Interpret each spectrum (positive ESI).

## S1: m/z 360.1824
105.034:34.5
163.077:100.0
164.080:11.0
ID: The ion is C20H26NO5+. This scan alone may not settle the call. Retention 5.3 min.
Fragment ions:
105.034 = C7H5O+
163.077 = C10H11O2+

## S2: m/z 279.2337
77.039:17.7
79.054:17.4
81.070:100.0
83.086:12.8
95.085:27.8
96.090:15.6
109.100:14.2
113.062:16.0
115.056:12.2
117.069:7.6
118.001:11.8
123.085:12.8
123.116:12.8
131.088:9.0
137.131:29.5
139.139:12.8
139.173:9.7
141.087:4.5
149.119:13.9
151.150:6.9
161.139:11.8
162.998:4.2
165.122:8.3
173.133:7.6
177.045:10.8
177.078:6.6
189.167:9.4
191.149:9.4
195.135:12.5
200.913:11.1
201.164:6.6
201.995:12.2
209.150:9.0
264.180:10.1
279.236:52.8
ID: Small ions: 83.086 C6H11+, 81.070 C6H9+, 79.054 C6H7+, 77.039 C6H5+. Ranked ion formulas (unconfirmed): C18H31O2+ 0.10. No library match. Retention 5.2 min.

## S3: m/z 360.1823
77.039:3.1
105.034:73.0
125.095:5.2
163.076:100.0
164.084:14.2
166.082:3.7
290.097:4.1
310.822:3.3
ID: Likely Di(propylene glycol) dibenzoate, CC(COCC(C)OC(=O)c1ccccc1)OC(=O)c1ccccc1 or a close isomer (C20H22O5, [M+NH4]+). Class: Benzene and substituted derivatives. Retention 5.3 min.
Fragment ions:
105.034 = C7H5O+
163.076 = C10H11O2+
164.084 = C10H12O2+•
Structure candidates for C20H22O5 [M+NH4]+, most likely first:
Di(propylene glycol) dibenzoate, CC(COCC(C)OC(=O)c1ccccc1)OC(=O)c1ccccc1 0.30
2-(2-benzoyloxypropoxy)propyl benzoate, CC(COC(=O)c1ccccc1)OCC(C)OC(=O)c1ccccc1 0.14
2-(1-benzoyloxypropan-2-yloxy)propyl benzoate, CC(COC(=O)c1ccccc1)OC(C)COC(=O)c1ccccc1 0.06
3-(3-benzoyloxypropoxy)propyl benzoate, O=C(OCCCOCCCOC(=O)c1ccccc1)c1ccccc1 0.04
something else 0.46

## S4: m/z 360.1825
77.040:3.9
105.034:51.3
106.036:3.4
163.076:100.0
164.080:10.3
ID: Likely Di(propylene glycol) dibenzoate, CC(COCC(C)OC(=O)c1ccccc1)OC(=O)c1ccccc1 or a close isomer (C20H22O5, [M+NH4]+). Class: Benzene and substituted derivatives. Retention 5.3 min.
Fragment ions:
105.034 = C7H5O+
163.076 = C10H11O2+
Structure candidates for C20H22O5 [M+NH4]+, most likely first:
Di(propylene glycol) dibenzoate, CC(COCC(C)OC(=O)c1ccccc1)OC(=O)c1ccccc1 0.31
2-(2-benzoyloxypropoxy)propyl benzoate, CC(COC(=O)c1ccccc1)OCC(C)OC(=O)c1ccccc1 0.14
2-(1-benzoyloxypropan-2-yloxy)propyl benzoate, CC(COC(=O)c1ccccc1)OC(C)COC(=O)c1ccccc1 0.06
3-(3-benzoyloxypropoxy)propyl benzoate, O=C(OCCCOCCCOC(=O)c1ccccc1)c1ccccc1 0.04
something else 0.45

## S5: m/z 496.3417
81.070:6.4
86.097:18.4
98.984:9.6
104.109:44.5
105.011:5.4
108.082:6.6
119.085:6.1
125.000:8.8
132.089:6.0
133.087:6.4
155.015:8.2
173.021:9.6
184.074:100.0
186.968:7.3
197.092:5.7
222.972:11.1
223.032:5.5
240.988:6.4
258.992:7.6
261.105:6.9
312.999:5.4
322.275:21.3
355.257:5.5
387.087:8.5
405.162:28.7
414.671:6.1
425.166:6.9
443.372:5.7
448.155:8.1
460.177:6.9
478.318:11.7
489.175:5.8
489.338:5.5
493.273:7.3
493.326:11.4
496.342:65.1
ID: The ion is C24H51NO7P+. Retention 5.2 min.

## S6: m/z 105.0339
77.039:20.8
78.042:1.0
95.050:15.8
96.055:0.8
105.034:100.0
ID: The ion is C7H5O+. This scan alone may not settle the call. Retention 5.4 min.
Fragment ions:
77.039 = C6H5+ loss of CO
105.034 = precursor
Structure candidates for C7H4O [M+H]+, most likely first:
bicyclo[3.1.0]hexa-1,3,5-triene-2-carbaldehyde, O=Cc1ccc2cc1-2 0.11
bicyclo[2.2.1]hepta-1(6),3,5-trien-2-one, O=C1C=C2C=C=C1C2 0.06
hept-1-en-3,5-diyn-1-one, CC#CC#CC=C=O 0.05
something else 0.78

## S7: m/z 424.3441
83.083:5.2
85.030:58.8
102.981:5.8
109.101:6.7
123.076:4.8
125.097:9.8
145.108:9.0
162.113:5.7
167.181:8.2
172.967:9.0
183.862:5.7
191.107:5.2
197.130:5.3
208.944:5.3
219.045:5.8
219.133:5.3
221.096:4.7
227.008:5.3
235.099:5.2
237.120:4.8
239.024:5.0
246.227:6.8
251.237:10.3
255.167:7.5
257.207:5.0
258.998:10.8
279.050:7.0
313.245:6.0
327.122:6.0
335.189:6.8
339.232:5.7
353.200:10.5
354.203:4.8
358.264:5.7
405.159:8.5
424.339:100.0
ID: Small ions: 125.097 C8H13O+, 109.101 C8H13+. Formula: undetermined. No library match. Retention 5.2 min.

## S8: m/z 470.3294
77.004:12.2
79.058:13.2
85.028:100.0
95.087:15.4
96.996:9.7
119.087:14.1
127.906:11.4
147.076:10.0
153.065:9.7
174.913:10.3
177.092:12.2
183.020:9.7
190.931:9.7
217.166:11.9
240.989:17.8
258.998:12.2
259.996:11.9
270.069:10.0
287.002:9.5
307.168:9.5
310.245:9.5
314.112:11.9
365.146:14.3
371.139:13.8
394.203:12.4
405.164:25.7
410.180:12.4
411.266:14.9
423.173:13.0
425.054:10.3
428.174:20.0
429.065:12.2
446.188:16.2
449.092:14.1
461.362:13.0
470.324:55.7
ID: Small ions: 147.076 C5H11N2O3+, 85.028 C4H5O2+. Formula: undetermined. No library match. Retention 5.1 min.

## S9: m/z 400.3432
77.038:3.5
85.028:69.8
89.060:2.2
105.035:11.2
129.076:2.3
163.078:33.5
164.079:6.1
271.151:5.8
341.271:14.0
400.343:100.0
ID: The ion is C23H46NO4+. Class: Fatty Acyls. This scan alone may not settle the call. Retention 5.4 min.
Fragment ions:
77.038 = C6H5+
85.028 = C4H5O2+
341.271 = C20H37O4+ loss of C3H9N
400.343 = precursor

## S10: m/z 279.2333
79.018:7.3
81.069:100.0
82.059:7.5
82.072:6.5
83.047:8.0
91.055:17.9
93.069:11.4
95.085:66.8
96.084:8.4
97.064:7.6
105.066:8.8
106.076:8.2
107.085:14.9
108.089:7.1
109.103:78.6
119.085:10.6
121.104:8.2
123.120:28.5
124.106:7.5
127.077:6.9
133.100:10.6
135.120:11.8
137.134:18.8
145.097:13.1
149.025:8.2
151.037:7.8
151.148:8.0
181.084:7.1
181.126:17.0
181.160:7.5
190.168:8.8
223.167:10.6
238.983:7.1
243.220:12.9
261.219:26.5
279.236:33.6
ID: The ion is C18H31O2+. This scan alone may not settle the call. Retention 5.2 min.

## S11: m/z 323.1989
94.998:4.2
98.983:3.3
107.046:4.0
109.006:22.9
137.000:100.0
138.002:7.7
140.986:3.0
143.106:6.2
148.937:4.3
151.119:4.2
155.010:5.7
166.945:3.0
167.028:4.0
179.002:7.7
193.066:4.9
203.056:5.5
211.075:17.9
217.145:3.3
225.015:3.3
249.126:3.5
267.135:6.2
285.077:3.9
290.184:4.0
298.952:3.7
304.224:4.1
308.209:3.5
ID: C15H32O5P+; most likely C15H31O5P as [M+H]+. No structure assigned. This scan alone may not settle the call. Retention 5.1 min.
Fragment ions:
109.006 = C2H6O3P+
137.000 = C3H6O4P+

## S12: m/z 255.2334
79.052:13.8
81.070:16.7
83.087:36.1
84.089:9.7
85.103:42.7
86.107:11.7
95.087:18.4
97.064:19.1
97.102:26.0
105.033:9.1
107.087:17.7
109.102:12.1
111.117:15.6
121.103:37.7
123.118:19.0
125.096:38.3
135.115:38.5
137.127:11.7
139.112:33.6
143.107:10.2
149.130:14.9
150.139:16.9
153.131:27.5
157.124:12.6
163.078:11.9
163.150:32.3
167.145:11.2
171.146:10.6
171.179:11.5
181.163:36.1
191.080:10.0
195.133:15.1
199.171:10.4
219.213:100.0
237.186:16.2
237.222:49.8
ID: The ion is C16H31O2+. Retention 5.1 min.

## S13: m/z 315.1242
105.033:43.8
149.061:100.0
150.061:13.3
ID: Likely Diethylene glycol dibenzoate, O=C(OCCOCCOC(=O)c1ccccc1)c1ccccc1 (C18H18O5, [M+H]+). This scan alone may not settle the call. Retention 5.3 min.
Fragment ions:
105.033 = C7H5O+ benzoyl
149.061 = C9H9O2+ (*CCOC(=O)c1ccccc1)
Structure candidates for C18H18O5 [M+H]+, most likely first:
Diethylene glycol dibenzoate, O=C(OCCOCCOC(=O)c1ccccc1)c1ccccc1 0.87
something else 0.13

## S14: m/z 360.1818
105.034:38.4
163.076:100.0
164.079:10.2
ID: Likely Di(propylene glycol) dibenzoate, CC(COCC(C)OC(=O)c1ccccc1)OC(=O)c1ccccc1 or a close isomer (C20H22O5, [M+NH4]+). Class: Benzene and substituted derivatives. Retention 5.4 min.
Fragment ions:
105.034 = C7H5O+
163.076 = C10H11O2+
Structure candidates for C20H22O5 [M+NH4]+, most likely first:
Di(propylene glycol) dibenzoate, CC(COCC(C)OC(=O)c1ccccc1)OC(=O)c1ccccc1 0.31
2-(2-benzoyloxypropoxy)propyl benzoate, CC(COC(=O)c1ccccc1)OCC(C)OC(=O)c1ccccc1 0.14
2-(1-benzoyloxypropan-2-yloxy)propyl benzoate, CC(COC(=O)c1ccccc1)OC(C)COC(=O)c1ccccc1 0.06
3-(3-benzoyloxypropoxy)propyl benzoate, O=C(OCCCOCCCOC(=O)c1ccccc1)c1ccccc1 0.04
something else 0.45

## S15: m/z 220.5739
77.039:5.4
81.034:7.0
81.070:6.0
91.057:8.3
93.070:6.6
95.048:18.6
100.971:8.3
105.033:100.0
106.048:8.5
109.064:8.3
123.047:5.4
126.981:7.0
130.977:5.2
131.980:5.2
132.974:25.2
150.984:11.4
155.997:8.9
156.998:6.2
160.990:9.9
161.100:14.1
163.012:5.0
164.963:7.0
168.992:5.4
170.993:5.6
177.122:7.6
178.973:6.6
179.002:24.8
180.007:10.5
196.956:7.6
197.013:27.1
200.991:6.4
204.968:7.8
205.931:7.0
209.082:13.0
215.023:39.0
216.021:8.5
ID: Formula: undetermined. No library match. Retention 5.4 min.

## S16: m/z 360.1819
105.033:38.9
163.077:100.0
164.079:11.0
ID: Likely Di(propylene glycol) dibenzoate, CC(COCC(C)OC(=O)c1ccccc1)OC(=O)c1ccccc1 or a close isomer (C20H22O5, [M+NH4]+). Class: Benzene and substituted derivatives. Retention 5.4 min.
Fragment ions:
105.033 = C7H5O+
163.077 = C10H11O2+
Structure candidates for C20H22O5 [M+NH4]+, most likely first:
Di(propylene glycol) dibenzoate, CC(COCC(C)OC(=O)c1ccccc1)OC(=O)c1ccccc1 0.31
2-(2-benzoyloxypropoxy)propyl benzoate, CC(COC(=O)c1ccccc1)OCC(C)OC(=O)c1ccccc1 0.14
2-(1-benzoyloxypropan-2-yloxy)propyl benzoate, CC(COC(=O)c1ccccc1)OC(C)COC(=O)c1ccccc1 0.06
3-(3-benzoyloxypropoxy)propyl benzoate, O=C(OCCCOCCCOC(=O)c1ccccc1)c1ccccc1 0.04
something else 0.45

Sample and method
Species: Homo sapiens
Acquired on: maXis
Recent antibiotic use: <1 month
Clinical group: rotavirus vaccine non-responder
Extract: ethanol extraction
Material: stool
Dataset: CMI - UVA Fecal Metabolomics 10.11.2018
Tags: CMI, GNPS, Fecal, Metabolomics
